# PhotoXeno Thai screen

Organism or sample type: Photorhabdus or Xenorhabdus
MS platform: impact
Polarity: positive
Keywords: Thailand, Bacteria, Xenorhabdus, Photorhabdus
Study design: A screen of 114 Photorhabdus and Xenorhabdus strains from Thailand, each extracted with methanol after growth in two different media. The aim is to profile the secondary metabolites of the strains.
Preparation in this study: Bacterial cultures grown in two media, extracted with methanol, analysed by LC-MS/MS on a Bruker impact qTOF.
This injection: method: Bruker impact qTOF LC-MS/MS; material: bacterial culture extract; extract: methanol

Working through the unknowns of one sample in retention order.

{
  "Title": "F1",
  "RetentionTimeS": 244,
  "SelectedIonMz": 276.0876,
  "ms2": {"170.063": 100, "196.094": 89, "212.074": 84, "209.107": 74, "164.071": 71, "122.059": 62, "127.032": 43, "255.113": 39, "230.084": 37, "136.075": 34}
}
Reads as calcium adduct ion (CaC13H18NO3+).

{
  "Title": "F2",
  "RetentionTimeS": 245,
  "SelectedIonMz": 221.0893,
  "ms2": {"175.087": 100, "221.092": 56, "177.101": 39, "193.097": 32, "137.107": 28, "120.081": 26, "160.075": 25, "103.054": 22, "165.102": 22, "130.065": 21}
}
Fragment formulas: 193.097 C10H13N2O2+, 177.101 C10H13N2O+, 175.087 C10H11N2O+. Tentative composition C11H13N2O3+.

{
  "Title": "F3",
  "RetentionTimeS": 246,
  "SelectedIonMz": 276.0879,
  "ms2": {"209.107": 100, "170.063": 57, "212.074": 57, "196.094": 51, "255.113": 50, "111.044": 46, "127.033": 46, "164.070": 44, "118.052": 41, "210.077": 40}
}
Reads as calcium adduct ion (CaC13H18NO3+).
